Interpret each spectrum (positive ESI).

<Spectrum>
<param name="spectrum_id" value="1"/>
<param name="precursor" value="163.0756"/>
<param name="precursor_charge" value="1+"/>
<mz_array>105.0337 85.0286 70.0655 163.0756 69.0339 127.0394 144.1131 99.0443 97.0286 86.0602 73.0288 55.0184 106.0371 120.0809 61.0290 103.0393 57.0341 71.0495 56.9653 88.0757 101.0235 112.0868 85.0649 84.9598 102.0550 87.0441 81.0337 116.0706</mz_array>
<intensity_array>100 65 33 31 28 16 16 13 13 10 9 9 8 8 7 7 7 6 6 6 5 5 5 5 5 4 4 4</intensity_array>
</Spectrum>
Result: Mass differences fit C6H6 to 85.0286. Low-mass fragments fit 88.0757 C4H10NO+, 86.0602 C4H8NO+, 85.0286 C4H5O2+, 71.0495 C4H7O+, 70.0655 C4H8N+, 69.0339 C4H5O+, 57.0341 C3H5O+, 55.0184 C3H3O+. It comes off at 22 s.

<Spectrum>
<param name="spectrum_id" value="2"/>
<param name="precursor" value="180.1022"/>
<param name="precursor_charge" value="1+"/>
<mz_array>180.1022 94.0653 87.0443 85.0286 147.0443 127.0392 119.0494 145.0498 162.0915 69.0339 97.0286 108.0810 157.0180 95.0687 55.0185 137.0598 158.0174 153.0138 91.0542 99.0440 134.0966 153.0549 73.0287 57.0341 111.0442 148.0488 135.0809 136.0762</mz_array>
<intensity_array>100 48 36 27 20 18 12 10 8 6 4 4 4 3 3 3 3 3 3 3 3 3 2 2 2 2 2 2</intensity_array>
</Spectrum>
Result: Mass differences fit H2O to 162.0915. Candidate ion formulas, none certain: C10H14NO2+ (67% of fragment height). The first would be C10H13NO2 as [M+H]+. Under C10H14NO2+: assigned ions: 162.0915 C10H12NO+, 137.0598 C8H9O2+, 136.0762 C8H10NO+, 135.0809 C9H11O+, 134.0966 C9H12N+, 119.0494 C8H7O+, 111.0442 C6H7O2+, 108.0810 C7H10N+, 99.0440 C5H7O2+, 97.0286 C5H5O2+, 94.0653 C6H8N+, 91.0542 C7H7+, 87.0443 C4H7O2+, 85.0286 C4H5O2+, 73.0287 C3H5O2+, 69.0339 C4H5O+, 57.0341 C3H5O+, 55.0185 C3H3O+. It comes off at 22 s.

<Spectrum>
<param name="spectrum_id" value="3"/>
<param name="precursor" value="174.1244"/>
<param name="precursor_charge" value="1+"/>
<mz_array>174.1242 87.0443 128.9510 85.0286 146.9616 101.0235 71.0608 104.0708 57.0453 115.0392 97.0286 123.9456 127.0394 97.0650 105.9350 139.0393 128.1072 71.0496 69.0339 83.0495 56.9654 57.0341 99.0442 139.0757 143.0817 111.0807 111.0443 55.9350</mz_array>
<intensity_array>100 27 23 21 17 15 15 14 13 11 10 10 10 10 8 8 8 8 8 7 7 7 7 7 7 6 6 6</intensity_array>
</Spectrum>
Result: The ion is C7H16N3O2+. This scan alone may not settle the call. It comes off at 22 s.

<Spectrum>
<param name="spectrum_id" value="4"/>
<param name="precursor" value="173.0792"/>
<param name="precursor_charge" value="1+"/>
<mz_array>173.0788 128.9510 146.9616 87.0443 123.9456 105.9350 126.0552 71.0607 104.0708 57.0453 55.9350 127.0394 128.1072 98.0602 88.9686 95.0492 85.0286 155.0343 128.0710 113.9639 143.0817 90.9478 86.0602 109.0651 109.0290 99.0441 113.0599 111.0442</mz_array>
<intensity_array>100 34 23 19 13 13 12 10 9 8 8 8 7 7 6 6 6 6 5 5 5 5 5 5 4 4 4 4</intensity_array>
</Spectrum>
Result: Tentative composition C6H14NaO4+. This scan alone may not settle the call. It comes off at 23 s.

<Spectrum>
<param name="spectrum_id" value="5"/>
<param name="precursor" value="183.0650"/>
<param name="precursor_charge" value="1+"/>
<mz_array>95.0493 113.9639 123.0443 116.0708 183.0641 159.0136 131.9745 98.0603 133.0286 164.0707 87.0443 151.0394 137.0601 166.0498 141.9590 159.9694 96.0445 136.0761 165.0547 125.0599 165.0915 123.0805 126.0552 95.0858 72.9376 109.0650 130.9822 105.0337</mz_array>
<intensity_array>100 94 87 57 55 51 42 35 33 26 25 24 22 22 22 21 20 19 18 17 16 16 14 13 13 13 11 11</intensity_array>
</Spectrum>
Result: The ion is C9H11O4+. This scan alone may not settle the call. It comes off at 23 s.

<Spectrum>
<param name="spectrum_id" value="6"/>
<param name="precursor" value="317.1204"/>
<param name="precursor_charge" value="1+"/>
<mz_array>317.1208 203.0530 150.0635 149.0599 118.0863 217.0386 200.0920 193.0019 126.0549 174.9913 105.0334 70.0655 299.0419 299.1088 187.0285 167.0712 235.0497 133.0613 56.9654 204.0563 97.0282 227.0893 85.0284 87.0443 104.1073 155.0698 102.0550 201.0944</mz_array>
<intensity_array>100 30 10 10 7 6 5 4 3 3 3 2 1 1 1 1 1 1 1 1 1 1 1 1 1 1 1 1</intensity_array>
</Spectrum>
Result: Likely formula C12H22O8 ([M+Na]+, ion C12H22NaO8+). (p = 0.87). It comes off at 23 s.
Assigned peaks: 317.1208 = C12H22NaO8+ precursor; 203.0530 = C6H12NaO6+; 149.0599 = C9H9O2+; 105.0334 = C7H5O+

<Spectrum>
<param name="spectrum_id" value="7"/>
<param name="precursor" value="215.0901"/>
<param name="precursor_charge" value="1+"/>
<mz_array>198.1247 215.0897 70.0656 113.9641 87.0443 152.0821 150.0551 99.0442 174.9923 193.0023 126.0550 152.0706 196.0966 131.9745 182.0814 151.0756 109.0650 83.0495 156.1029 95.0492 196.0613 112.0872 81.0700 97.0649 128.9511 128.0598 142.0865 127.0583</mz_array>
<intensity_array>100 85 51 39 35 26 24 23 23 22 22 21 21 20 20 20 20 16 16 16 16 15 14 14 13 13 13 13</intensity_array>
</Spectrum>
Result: Low-mass fragments fit 87.0443 C4H7O2+, 81.0700 C6H9+, 70.0656 C4H8N+. It comes off at 24 s.

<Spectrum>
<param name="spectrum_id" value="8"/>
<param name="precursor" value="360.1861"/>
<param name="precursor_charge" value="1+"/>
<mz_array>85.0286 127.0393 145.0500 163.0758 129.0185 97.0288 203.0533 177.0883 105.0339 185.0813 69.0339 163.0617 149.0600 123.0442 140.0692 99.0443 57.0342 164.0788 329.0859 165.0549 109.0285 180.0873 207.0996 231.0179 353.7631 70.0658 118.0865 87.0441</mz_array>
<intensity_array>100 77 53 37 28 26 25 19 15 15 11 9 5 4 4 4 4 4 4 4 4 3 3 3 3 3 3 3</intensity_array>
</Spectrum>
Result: Likely formula C13H26O10 ([M+NH4]+, ion C13H30NO10+). This scan alone may not settle the call. (p = 0.74). It comes off at 24 s.
Assigned peaks: 185.0813 = C9H13O4+; 163.0758 = C10H11O2+; 149.0600 = C9H9O2+; 145.0500 = C6H9O4+; 129.0185 = C5H5O4+; 127.0393 = C6H7O3+; 123.0442 = C7H7O2+; 105.0339 = C7H5O+; 99.0443 = C5H7O2+; 97.0288 = C5H5O2+; 85.0286 = C4H5O2+; 69.0339 = C4H5O+

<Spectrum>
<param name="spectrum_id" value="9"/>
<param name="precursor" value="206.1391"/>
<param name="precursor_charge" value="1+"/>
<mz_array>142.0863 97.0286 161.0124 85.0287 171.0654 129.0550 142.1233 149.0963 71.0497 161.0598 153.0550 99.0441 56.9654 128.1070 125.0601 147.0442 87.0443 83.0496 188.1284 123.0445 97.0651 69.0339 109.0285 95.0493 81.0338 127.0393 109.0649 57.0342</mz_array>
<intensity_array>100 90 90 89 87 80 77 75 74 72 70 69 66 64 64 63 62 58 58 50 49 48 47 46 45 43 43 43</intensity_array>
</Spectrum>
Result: Tentative composition C9H20NO4+. (p = 0.77). It comes off at 24 s.
Assigned peaks: 188.1284 = C9H18NO3+; 129.0550 = C6H9O3+; 125.0601 = C7H9O2+; 109.0649 = C7H9O+; 109.0285 = C6H5O2+; 99.0441 = C5H7O2+; 97.0651 = C6H9O+; 97.0286 = C5H5O2+; 95.0493 = C6H7O+; 87.0443 = C4H7O2+; 85.0287 = C4H5O2+; 83.0496 = C5H7O+; 81.0338 = C5H5O+; 71.0497 = C4H7O+; 69.0339 = C4H5O+; 57.0342 = C3H5O+

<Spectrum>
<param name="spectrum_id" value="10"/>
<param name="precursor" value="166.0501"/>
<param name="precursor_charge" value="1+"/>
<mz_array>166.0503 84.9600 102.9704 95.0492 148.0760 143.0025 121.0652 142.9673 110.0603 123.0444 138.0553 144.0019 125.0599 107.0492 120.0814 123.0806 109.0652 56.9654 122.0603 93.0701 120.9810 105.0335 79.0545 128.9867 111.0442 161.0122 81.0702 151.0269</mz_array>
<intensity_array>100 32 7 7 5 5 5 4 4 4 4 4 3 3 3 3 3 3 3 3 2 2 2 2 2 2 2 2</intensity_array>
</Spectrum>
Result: Likely formula C8H7NO3 ([M+H]+, ion C8H8NO3+). It comes off at 24 s.

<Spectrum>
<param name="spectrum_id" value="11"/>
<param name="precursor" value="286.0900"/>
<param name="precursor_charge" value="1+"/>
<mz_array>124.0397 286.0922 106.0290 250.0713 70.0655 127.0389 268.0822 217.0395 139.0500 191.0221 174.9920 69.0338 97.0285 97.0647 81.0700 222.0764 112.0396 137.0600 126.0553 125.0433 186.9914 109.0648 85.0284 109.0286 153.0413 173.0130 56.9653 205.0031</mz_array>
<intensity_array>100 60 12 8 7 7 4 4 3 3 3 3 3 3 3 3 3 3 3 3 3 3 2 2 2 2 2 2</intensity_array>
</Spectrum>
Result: Likely formula C12H15NO7 ([M+H]+, ion C12H16NO7+). (p = 0.73). It comes off at 24 s.
Assigned peaks: 286.0922 = C12H16NO7+ precursor; 250.0713 = C12H12NO5+; 127.0389 = C6H7O3+; 124.0397 = C6H6NO2+; 106.0290 = C6H4NO+; 70.0655 = C4H8N+

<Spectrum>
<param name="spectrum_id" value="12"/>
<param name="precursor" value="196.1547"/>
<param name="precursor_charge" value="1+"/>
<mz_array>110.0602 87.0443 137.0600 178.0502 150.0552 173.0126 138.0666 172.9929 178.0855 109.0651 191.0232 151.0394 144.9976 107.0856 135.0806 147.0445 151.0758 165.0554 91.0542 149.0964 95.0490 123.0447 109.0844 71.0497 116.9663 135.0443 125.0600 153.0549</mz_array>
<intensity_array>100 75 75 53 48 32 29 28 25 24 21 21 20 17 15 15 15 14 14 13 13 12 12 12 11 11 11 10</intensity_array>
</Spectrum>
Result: The ion is C8H22NO4+. This scan alone may not settle the call. Some main peaks are unassigned, so the spectrum may be mixed. It comes off at 25 s.

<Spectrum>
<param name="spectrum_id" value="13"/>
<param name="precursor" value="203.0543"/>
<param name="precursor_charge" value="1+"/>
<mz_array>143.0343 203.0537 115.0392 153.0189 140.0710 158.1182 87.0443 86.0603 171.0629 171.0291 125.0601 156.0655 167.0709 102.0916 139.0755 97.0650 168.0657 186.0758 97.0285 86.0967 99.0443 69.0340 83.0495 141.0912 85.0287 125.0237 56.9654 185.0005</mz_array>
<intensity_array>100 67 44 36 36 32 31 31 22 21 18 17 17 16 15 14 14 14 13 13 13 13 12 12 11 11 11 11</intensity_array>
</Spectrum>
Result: Mass differences fit CH4O to 171.0291, C2H4O2 to 143.0343. Low-mass fragments fit 115.0392 C5H7O3+, 87.0443 C4H7O2+, 85.0287 C4H5O2+, 69.0340 C4H5O+. It comes off at 25 s.

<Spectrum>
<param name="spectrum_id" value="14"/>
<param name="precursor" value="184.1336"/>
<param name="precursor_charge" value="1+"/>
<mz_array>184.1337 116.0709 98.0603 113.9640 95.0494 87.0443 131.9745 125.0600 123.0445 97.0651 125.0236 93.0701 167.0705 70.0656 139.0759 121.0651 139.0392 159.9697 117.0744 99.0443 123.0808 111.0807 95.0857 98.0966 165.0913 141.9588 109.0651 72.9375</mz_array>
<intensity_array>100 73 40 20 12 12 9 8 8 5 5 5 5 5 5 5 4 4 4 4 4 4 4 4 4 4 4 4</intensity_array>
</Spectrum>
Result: Likely formula C10H17NO2 ([M+H]+, ion C10H18NO2+). (p = 0.90). It comes off at 25 s.
Assigned peaks: 184.1337 = C10H18NO2+ precursor; 139.0759 = C8H11O2+; 125.0600 = C7H9O2+; 121.0651 = C8H9O+; 116.0709 = C5H10NO2+; 111.0807 = C7H11O+; 109.0651 = C7H9O+; 99.0443 = C5H7O2+; 98.0966 = C6H12N+; 98.0603 = C5H8NO+; 97.0651 = C6H9O+; 95.0857 = C7H11+; 95.0494 = C6H7O+; 93.0701 = C7H9+; 87.0443 = C4H7O2+; 70.0656 = C4H8N+

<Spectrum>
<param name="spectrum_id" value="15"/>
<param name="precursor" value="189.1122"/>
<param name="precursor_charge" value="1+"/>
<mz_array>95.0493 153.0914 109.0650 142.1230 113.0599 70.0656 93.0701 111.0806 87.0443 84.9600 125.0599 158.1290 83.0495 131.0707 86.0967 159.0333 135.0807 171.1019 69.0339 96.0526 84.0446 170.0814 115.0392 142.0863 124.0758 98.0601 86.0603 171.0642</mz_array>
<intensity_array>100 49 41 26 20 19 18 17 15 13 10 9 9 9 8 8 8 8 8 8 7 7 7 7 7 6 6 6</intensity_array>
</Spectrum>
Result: Mass differences fit 2 H2O to 153.0914. Low-mass fragments fit 115.0392 C5H7O3+, 87.0443 C4H7O2+, 86.0967 C5H12N+, 70.0656 C4H8N+, 69.0339 C4H5O+. It comes off at 26 s.

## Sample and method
Organism: Homo sapiens
Mass spectrometer: Q Exactive
Sample metadata: material: arm skin swab; extract: ethanol-water (9:1); method: C18 reverse phase, positive ESI, Q Exactive; time: day 1
Accession: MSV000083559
